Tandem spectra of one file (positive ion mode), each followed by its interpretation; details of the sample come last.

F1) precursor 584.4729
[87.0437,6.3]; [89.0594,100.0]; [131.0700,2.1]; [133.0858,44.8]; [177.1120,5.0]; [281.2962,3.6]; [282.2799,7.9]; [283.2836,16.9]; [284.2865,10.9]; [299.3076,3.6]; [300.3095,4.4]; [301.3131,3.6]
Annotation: [M+NH4]+ of C30H62O9; a weak lead is CCCCCCCCCCCCCCOCCOCCOCCOCCOCCOCCOCCOCCO or something close to it. Class: Organooxygen compounds. (p = 0.58). Retention 1036 s.
Peak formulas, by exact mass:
  177.1120: C8H17O4+
  133.0858: C6H13O3+
  89.0594: C4H9O2+
  87.0437: C4H7O2+
Candidates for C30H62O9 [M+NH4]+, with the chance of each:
  0.58 CCCCCCCCCCCCCCOCCOCCOCCOCCOCCOCCOCCOCCO
  0.06 CCCCCCCCCCCCOCC(C)OCC(C)OCCOCCOCCOCCOCCOCCO
  0.36 something else

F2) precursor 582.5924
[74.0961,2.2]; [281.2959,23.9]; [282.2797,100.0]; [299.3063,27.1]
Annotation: Tentative composition C36H76N3O2+. (p = 0.51). Retention 1037 s.
Peak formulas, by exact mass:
  282.2797: C18H36NO+
Candidates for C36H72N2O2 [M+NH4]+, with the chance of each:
  0.43 N-[2-(hexadecanoylamino)ethyl]octadecanamide, CCCCCCCCCCCCCCCCCC(=O)NCCNC(=O)CCCCCCCCCCCCCCC
  0.57 something else

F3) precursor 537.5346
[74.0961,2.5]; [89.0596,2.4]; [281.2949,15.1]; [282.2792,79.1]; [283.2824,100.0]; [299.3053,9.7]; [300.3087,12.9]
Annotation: The ion is C34H69N2O2+. Much of the strong signal is not assigned to this ion. Retention 1037 s.

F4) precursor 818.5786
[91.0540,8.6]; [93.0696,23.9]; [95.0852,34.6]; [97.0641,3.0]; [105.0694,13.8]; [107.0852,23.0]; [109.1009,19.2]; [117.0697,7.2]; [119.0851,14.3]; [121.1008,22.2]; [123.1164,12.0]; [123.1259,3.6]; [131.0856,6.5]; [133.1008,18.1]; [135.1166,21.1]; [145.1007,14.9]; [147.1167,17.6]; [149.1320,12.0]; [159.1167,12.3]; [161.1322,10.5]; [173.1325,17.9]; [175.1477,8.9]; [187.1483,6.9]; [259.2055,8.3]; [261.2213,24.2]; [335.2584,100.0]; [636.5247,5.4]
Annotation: Small ions: 173.1325 C13H17+, 161.1322 C12H17+, 159.1167 C12H15+, 149.1320 C11H17+, 147.1167 C11H15+, 145.1007 C11H13+, 135.1166 C10H15+, 133.1008 C10H13+, 131.0856 C10H11+, 123.1164 C9H15+, 121.1008 C9H13+, 119.0851 C9H11+, 117.0697 C9H9+, 109.1009 C8H13+, 107.0852 C8H11+, 105.0694 C8H9+, 95.0852 C7H11+, 93.0696 C7H9+, 91.0540 C7H7+. Retention 1037 s.

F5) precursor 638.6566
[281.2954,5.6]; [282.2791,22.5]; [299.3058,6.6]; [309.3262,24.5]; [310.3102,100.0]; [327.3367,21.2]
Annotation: Formula candidates: C40H84N3O2+ (score 0.33, explains 95%). Retention 1038 s.

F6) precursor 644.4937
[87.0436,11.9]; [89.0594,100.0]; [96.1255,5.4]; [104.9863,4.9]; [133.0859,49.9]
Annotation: [M+NH4]+ of C32H66O11; a weak lead is CCCCCCCCCCCCOCCOCCOCCOCCOCCOCCOCCOCCOCCOCCO or something close to it. Class: Organooxygen compounds. (p = 0.55). Retention 1040 s.
Peak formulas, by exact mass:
  133.0859: C6H13O3+
  89.0594: C4H9O2+
  87.0436: C4H7O2+
Candidates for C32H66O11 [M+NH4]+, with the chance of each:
  0.55 CCCCCCCCCCCCOCCOCCOCCOCCOCCOCCOCCOCCOCCOCCO
  0.11 CCCCCCOCCOCCOCCOCCOCCOCCOCCOCCOCCOCCOCCCCCC
  0.09 CCCCCCCOCCOCCOCCOCCOCCOCCOCCOCCOCCOCCOCCCCC
  0.25 something else

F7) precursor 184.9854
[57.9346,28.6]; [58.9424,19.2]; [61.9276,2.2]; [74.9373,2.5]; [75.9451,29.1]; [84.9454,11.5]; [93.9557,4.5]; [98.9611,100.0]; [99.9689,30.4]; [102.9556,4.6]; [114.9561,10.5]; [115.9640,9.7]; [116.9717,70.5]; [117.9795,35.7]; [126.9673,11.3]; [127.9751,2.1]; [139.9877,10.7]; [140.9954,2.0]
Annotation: Likely inorganic or metal-containing ion. (p = 0.80). Retention 1046 s.

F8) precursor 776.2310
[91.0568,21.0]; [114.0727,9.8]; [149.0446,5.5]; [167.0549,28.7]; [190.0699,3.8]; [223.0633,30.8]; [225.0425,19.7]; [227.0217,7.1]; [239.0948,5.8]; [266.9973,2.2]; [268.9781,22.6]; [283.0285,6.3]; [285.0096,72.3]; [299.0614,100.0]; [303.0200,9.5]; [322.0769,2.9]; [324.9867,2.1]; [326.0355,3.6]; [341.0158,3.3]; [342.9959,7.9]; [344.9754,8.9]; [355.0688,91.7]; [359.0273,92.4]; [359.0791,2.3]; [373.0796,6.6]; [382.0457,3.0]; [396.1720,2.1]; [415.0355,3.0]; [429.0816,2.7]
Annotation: Likely siloxane background ion. (p = 0.95). Retention 1047 s.

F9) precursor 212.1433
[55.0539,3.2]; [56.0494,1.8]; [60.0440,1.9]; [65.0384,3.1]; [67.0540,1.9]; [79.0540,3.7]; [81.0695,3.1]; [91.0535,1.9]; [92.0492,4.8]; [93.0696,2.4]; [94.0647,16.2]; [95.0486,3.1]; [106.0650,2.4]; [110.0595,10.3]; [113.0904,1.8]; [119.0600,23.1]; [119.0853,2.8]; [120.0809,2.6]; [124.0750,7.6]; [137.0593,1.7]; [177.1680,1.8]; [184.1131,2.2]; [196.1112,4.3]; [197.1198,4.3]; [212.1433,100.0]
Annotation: Tentative composition C15H18N+. (p = 0.70). Retention 1051 s.
Peak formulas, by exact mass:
  212.1433: C15H18N+ (precursor)
  197.1198: C14H15N+•
  196.1112: C14H14N+
  120.0809: C8H10N+
  119.0853: C9H11+
  106.0650: C7H8N+
  94.0647: C6H8N+
  93.0696: C7H9+
  92.0492: C6H6N+
  91.0535: C7H7+
  81.0695: C6H9+
  79.0540: C6H7+
  67.0540: C5H7+
  65.0384: C5H5+
  56.0494: C3H6N+
  55.0539: C4H7+

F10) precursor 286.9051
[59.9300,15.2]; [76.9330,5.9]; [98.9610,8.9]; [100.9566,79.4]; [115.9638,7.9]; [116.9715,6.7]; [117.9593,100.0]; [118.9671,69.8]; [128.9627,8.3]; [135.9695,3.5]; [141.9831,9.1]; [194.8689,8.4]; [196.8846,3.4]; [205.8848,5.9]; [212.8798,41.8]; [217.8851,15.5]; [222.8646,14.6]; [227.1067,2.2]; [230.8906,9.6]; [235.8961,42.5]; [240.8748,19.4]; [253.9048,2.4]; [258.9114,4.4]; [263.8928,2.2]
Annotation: Likely inorganic or metal-containing ion. (p = 0.80). Retention 1052 s.

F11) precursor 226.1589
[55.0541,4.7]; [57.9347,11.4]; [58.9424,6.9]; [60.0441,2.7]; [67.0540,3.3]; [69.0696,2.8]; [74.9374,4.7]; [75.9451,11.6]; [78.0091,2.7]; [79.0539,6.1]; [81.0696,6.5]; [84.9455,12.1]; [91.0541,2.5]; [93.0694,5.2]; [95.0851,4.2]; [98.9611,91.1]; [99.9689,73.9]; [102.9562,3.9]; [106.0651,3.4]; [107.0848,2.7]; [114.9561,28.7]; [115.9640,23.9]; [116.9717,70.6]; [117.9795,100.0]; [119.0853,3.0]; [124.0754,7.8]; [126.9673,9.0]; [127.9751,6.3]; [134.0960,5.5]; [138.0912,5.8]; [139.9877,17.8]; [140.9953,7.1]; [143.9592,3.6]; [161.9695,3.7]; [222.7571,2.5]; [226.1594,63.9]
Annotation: Tentative composition C16H20N+. This spectrum alone may not be enough to confirm it. Much of the strong signal is not assigned to this ion. Retention 1054 s.

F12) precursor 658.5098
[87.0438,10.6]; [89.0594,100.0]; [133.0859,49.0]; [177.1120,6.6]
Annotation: Likely formula C33H68O11 ([M+NH4]+, ion C33H72NO11+). Class: Organooxygen compounds. (p = 0.78). Retention 1054 s.
Peak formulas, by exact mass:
  177.1120: C8H17O4+
  133.0859: C6H13O3+
  89.0594: C4H9O2+
  87.0438: C4H7O2+
Candidates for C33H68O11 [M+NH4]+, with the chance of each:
  0.23 C13-Alcohol-10-ethoxylate, CCCCCCCCCCCCCOCCOCCOCCOCCOCCOCCOCCOCCOCCOCCO
  0.20 CCCCCCCCCCCC(C)OCCOCCOCCOCCOCCOCCOCCOCCOCCOCCO
  0.05 CC(C)CCCCCCCCCCOCCOCCOCCOCCOCCOCCOCCOCCOCCOCCO
  0.52 something else

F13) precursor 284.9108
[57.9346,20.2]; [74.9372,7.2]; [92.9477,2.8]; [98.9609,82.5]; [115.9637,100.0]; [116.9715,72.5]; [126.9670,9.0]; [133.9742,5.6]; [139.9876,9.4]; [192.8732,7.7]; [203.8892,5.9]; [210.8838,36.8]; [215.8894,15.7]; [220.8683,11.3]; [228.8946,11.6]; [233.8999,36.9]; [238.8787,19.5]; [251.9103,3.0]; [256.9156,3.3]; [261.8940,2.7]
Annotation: Likely inorganic or metal-containing ion. (p = 0.80). Retention 1057 s.

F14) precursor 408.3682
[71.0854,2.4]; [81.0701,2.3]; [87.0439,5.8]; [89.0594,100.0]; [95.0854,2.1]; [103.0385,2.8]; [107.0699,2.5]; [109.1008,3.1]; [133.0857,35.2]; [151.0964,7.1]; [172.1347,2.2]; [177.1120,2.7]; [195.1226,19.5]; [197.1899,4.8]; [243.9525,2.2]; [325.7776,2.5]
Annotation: [M+NH4]+ of C22H46O5; a weak lead is 2-[2-[2-(2-tetradecoxyethoxy)ethoxy]ethoxy]ethanol, CCCCCCCCCCCCCCOCCOCCOCCOCCO or something close to it. Class: Organooxygen compounds. (p = 0.64). Retention 1061 s.
Peak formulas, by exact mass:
  197.1899: C13H25O+
  195.1226: C8H19O5+
  151.0964: C6H15O4+
  87.0439: C4H7O2+
Candidates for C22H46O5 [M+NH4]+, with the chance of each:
  0.64 2-[2-[2-(2-tetradecoxyethoxy)ethoxy]ethoxy]ethanol, CCCCCCCCCCCCCCOCCOCCOCCOCCO
  0.36 something else

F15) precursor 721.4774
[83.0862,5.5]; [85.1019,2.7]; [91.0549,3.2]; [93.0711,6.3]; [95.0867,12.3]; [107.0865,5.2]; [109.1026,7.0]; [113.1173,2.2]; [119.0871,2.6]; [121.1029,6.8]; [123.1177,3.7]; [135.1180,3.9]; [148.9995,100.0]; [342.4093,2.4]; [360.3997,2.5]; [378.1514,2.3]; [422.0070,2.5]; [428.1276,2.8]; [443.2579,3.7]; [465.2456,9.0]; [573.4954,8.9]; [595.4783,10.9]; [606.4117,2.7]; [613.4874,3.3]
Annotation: Probably PA 36:3, C39H71O8P, as [M+Na]+. Another ion of the same compound would help confirm this. (p = 0.80). Retention 1062 s.
Peak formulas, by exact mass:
  83.0862: C6H11+

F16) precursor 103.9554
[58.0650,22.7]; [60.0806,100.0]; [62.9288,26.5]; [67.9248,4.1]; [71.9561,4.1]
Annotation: Not annotated. Retention 1065 s.

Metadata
Species: Piper
Instrument: Orbitrap ID-X
Study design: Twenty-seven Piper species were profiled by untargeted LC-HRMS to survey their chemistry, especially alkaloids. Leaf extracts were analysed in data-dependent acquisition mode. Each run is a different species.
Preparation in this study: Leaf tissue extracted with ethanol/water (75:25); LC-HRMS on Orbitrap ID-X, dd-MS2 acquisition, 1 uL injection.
Extract: ethanol/water 75:25
Material: leaf
Method: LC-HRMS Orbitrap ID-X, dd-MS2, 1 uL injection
Data set: Piper Plants LC-HRMS Screening
